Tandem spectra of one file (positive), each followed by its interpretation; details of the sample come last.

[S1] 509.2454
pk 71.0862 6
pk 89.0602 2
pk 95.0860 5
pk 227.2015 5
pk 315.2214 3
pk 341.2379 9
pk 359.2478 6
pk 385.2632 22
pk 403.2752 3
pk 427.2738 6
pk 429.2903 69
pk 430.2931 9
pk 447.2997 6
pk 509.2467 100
Losses from the precursor: SO3 to 429.2903. Fragments with one fitting formula: 95.0860 C7H11+, 71.0862 C5H11+. No confident formula. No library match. Eluted at 36.9 min.

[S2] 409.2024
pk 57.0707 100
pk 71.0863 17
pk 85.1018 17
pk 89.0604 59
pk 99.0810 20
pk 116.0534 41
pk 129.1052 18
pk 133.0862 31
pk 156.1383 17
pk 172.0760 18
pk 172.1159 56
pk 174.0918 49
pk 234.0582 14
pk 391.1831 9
Fragments with one fitting formula: 99.0810 C6H11O+, 89.0604 C4H9O2+, 85.1018 C6H13+, 71.0863 C5H11+, 57.0707 C4H9+. Commonly read as 89.0604 (polyethylene glycol unit), though other structures fit. No confident formula. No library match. Eluted at 36.9 min.

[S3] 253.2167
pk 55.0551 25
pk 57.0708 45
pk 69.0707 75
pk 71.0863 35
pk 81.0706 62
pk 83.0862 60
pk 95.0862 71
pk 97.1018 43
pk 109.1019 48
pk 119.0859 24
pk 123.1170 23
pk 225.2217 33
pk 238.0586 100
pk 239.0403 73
Losses from the precursor: CO to 225.2217. The ion is C16H29O2+. Eluted at 37.0 min.

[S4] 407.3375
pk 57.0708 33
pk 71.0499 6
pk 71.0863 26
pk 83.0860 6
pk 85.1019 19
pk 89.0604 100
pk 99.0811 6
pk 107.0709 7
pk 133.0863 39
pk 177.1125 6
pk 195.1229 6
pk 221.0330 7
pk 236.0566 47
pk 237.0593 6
Ion C22H47O6+, likely [M+H]+ of C22H46O6; structure open. Eluted at 36.9 min.
Structure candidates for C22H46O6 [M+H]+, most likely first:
  Laureth-5, CCCCCCCCCCCCOCCOCCOCCOCCOCCO, p=0.30
  not listed, p=0.70

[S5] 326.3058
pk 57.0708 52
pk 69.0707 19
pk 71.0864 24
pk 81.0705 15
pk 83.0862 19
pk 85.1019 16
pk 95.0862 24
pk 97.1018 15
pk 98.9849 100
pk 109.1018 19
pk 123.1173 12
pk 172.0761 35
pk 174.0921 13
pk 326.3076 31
Main product ions: 109.1018 C8H13+, 95.0862 C7H11+, 83.0862 C6H11+, 71.0864 C5H11+, 69.0707 C5H9+, 57.0708 C4H9+. The ion is C20H40NO2+. Eluted at 37.0 min.

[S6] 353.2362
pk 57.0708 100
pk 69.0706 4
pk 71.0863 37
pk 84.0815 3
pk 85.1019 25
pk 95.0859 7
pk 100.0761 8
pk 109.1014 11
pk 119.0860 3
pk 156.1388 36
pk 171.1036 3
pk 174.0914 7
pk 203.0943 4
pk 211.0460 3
Fragments with one fitting formula: 109.1014 C8H13+, 100.0761 C5H10NO+, 95.0859 C7H11+, 85.1019 C6H13+, 71.0863 C5H11+, 57.0708 C4H9+. No confident formula. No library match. Eluted at 37.0 min.

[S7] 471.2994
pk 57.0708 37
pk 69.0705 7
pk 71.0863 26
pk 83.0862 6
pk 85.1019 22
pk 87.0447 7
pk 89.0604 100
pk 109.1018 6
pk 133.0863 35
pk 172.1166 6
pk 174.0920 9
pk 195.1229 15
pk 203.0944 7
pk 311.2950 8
Tentatively CCCCCCCCCCCCCCOCCOCCOCCOCCOS(=O)(=O)O or a related isomer (C22H46O8S, [M+H]+). Eluted at 36.9 min.
Structure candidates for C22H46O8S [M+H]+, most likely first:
  CCCCCCCCCCCCCCOCCOCCOCCOCCOS(=O)(=O)O, p=0.29
  not listed, p=0.71

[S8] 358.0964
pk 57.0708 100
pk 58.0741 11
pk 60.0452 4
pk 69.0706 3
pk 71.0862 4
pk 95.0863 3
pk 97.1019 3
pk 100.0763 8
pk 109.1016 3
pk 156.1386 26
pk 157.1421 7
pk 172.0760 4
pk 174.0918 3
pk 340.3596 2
Fragments with one fitting formula: 100.0763 C5H10NO+, 57.0708 C4H9+. Formula candidates: C15H20NO7S+ 0.72. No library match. Eluted at 37.0 min.

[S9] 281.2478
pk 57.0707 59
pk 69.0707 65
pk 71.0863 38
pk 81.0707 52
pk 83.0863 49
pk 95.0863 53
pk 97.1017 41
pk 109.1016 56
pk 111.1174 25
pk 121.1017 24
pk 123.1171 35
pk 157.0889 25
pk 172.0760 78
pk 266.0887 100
Assigned ions: 109.1016 C8H13+, 95.0863 C7H11+, 83.0863 C6H11+, 81.0707 C6H9+, 69.0707 C5H9+, 57.0707 C4H9+. The ion is C18H33O2+. Eluted at 37.0 min.

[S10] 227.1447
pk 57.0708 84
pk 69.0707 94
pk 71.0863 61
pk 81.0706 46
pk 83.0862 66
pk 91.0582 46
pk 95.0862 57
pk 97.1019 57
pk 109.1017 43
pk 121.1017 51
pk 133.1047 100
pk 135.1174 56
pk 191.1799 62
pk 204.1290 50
Fragments with one fitting formula: 135.1174 C10H15+, 121.1017 C9H13+, 109.1017 C8H13+, 95.0862 C7H11+, 83.0862 C6H11+, 81.0706 C6H9+, 69.0707 C5H9+, 57.0708 C4H9+. No confident formula. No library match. Eluted at 36.9 min.

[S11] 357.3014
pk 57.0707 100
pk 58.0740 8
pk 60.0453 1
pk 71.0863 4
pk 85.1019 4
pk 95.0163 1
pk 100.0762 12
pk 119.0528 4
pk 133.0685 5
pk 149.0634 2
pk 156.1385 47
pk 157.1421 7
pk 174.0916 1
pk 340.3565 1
Tentative composition C21H41O4+. Eluted at 37.0 min.

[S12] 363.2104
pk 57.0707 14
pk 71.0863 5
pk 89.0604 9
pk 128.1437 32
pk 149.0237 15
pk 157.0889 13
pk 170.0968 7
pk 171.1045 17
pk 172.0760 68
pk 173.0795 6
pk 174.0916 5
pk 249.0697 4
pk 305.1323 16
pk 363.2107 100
Assigned ions: 305.1323 C16H21N2O2S+, 172.0760 C11H10NO+, 128.1437 C8H18N+, 57.0707 C4H9+. Tentatively N,N-dibutyl-5-(dimethylamino)naphthalene-1-sulfonamide, CCCCN(CCCC)S(=O)(=O)c1cccc2c(N(C)C)cccc12 or a related isomer (C20H30N2O2S, [M+H]+). Class: Naphthalenes. Eluted at 36.9 min.
Structure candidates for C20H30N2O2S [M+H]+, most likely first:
  N,N-dibutyl-5-(dimethylamino)naphthalene-1-sulfonamide, CCCCN(CCCC)S(=O)(=O)c1cccc2c(N(C)C)cccc12, p=0.30
  5-(dimethylamino)-N-octylnaphthalene-1-sulfonamide, CCCCCCCCNS(=O)(=O)c1cccc2c(N(C)C)cccc12, p=0.18
  not listed, p=0.52

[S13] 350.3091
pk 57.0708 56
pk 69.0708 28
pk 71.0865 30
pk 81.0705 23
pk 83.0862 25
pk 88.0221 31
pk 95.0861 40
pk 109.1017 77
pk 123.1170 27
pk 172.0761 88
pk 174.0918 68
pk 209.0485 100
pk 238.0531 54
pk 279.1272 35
Fragments with one fitting formula: 123.1170 C9H15+, 109.1017 C8H13+, 95.0861 C7H11+, 83.0862 C6H11+, 81.0705 C6H9+, 71.0865 C5H11+, 69.0708 C5H9+, 57.0708 C4H9+. No confident formula. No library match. Eluted at 37.0 min.

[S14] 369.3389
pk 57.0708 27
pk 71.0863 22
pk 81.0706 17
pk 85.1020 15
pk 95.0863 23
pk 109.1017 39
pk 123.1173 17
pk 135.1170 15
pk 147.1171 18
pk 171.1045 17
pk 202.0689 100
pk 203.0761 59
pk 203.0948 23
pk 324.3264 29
Fragments with one fitting formula: 147.1171 C11H15+, 135.1170 C10H15+, 123.1173 C9H15+, 109.1017 C8H13+, 95.0863 C7H11+, 81.0706 C6H9+, 71.0863 C5H11+, 57.0708 C4H9+. No confident formula. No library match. Eluted at 36.9 min.

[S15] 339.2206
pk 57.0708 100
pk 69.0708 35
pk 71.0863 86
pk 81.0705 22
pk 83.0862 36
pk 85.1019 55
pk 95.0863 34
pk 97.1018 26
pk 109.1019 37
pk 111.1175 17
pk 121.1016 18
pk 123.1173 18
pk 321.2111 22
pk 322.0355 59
Losses from the precursor: H2O to 321.2111. Fragments with one fitting formula: 109.1019 C8H13+, 97.1018 C7H13+, 95.0863 C7H11+, 85.1019 C6H13+, 83.0862 C6H11+, 71.0863 C5H11+, 69.0708 C5H9+, 57.0708 C4H9+. No confident formula. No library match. Eluted at 37.0 min.

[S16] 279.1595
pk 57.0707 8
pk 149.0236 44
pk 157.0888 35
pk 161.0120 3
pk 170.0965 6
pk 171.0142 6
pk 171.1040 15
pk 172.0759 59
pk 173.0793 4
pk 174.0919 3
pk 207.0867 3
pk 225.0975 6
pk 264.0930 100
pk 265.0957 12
Ion C16H23O4+, likely [M+H]+ of C16H22O4; structure open. Eluted at 37.0 min.

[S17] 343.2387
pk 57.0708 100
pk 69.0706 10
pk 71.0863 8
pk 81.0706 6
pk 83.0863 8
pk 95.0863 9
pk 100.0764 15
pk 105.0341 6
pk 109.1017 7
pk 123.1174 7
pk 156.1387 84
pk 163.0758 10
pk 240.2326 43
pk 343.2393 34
Formula candidates: C21H31N2O2+ 0.63. Top candidate: [M+H]+ of C21H30N2O2. Assuming C21H31N2O2+: fragments: 156.1387 C9H18NO+, 57.0708 C4H9+. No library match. Eluted at 37.0 min.

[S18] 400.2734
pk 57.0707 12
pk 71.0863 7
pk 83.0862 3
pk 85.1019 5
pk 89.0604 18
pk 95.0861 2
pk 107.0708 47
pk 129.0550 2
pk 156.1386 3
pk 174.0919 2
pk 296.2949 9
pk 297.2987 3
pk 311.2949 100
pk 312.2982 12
Fragments with one fitting formula: 107.0708 C4H11O3+, 89.0604 C4H9O2+, 85.1019 C6H13+, 71.0863 C5H11+, 57.0707 C4H9+. Commonly read as 89.0604 (polyethylene glycol unit), though other structures fit. No confident formula. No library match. Eluted at 37.0 min.

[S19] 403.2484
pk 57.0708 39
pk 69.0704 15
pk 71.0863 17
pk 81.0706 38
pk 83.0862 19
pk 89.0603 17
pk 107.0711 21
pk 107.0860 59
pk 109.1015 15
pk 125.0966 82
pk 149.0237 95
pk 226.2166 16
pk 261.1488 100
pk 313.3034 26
Fragments with one fitting formula: 125.0966 C8H13O+, 107.0860 C8H11+, 107.0711 C4H11O3+, 89.0603 C4H9O2+, 83.0862 C6H11+, 81.0706 C6H9+, 71.0863 C5H11+, 57.0708 C4H9+. Commonly read as 89.0603 (polyethylene glycol unit), though other structures fit. Formula candidates: C24H35O5+ 0.85. Top candidate: [M+H]+ of C24H34O5. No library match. Eluted at 37.0 min.

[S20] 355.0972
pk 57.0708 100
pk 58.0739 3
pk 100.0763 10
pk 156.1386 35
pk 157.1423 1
Fragments with one fitting formula: 100.0763 C5H10NO+, 57.0708 C4H9+. Formula candidates: C15H19N2O6S+ 0.11. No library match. Eluted at 37.0 min.

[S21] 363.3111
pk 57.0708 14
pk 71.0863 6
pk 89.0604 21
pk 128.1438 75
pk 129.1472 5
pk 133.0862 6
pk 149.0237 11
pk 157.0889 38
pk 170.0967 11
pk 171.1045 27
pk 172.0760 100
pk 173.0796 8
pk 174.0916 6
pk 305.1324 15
The ion is C20H43O5+. Eluted at 37.0 min.

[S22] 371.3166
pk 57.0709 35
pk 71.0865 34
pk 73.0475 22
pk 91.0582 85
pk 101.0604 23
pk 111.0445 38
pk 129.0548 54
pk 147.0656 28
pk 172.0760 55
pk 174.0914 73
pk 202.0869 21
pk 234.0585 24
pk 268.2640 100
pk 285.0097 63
Ion C22H43O4+, likely [M+H]+ of C22H42O4; structure open. Some main peaks are unassigned, so the spectrum may be mixed. Eluted at 36.9 min.

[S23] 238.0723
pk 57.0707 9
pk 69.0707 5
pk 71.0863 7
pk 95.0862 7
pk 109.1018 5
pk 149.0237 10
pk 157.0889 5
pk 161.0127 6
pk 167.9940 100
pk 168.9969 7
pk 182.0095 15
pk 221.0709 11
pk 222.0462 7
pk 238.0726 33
Losses from the precursor: C4H8 to 182.0095. Fragments with one fitting formula: 95.0862 C7H11+, 57.0707 C4H9+. Formula candidates: C12H16NS2+ 0.40; C11H12NO5+ 0.38. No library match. Eluted at 37.0 min.

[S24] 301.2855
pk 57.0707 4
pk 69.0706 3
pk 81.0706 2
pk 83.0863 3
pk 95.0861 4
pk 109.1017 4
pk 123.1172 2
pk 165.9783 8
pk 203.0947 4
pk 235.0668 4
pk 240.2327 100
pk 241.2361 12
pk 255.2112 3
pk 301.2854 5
Main product ions: 240.2327 C15H30NO+, 109.1017 C8H13+. Tentatively lauramidopropyl dimethylamine oxide, CCCCCCCCCCCC(=O)NCCC[N+](C)(C)[O-] or a related isomer (C17H36N2O2, [M+H]+). Class: Fatty Acyls. Eluted at 36.9 min.
Structure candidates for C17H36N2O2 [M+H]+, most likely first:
  lauramidopropyl dimethylamine oxide, CCCCCCCCCCCC(=O)NCCC[N+](C)(C)[O-], p=0.43
  not listed, p=0.57

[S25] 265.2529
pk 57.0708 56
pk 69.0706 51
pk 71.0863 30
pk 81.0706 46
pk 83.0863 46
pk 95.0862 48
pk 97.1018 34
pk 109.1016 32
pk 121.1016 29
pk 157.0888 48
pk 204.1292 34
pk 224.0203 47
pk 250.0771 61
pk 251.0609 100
Fragment formulas: 69.0706 C5H9+, 57.0708 C4H9+. The ion is C18H33O+. Eluted at 37.0 min.

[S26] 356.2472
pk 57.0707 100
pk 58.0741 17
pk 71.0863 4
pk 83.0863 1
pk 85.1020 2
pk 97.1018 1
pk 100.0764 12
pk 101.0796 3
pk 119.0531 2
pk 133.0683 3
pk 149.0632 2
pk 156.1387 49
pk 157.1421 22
Fragments with one fitting formula: 100.0764 C5H10NO+, 57.0707 C4H9+. No confident formula. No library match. Eluted at 37.0 min.

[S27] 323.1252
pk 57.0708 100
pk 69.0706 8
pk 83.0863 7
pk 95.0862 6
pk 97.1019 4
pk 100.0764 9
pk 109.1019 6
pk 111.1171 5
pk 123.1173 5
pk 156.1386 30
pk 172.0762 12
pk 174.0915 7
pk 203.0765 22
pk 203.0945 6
Tentative composition C16H23N2OS2+. Eluted at 37.0 min.
Structure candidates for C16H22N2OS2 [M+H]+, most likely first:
  CCCCN(CCCC)C(=O)Sc1nc2ccccc2s1 (in silico), p=0.11
  CC(C)CN(CC(C)C)C(=O)Sc1nc2ccccc2s1 (in silico), p=0.03
  not listed, p=0.86

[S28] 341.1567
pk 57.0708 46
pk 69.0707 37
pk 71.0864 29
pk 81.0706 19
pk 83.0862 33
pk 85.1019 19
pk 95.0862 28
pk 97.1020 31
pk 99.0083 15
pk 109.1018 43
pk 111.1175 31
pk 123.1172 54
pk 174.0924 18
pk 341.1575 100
Fragments with one fitting formula: 123.1172 C9H15+, 111.1175 C8H15+, 109.1018 C8H13+, 97.1020 C7H13+, 83.0862 C6H11+, 71.0864 C5H11+, 69.0707 C5H9+, 57.0708 C4H9+. Formula candidates: C12H25N2O9+ 0.52; C15H26NaO7+ 0.10. Top candidate: [M+H]+ of C12H24N2O9. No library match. Eluted at 36.9 min.

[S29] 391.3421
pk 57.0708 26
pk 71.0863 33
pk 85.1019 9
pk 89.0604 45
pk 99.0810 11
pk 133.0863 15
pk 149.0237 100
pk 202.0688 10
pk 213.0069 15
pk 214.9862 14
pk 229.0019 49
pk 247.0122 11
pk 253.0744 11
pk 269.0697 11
Assigned ions: 99.0810 C6H11O+, 71.0863 C5H11+, 57.0708 C4H9+. Ion C22H47O5+, likely [M+H]+ of C22H46O5; structure open. Eluted at 37.0 min.

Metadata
Source given for the study: environmental samples
Method: amino acid targeted analysis
Material: fracking fluid
Study: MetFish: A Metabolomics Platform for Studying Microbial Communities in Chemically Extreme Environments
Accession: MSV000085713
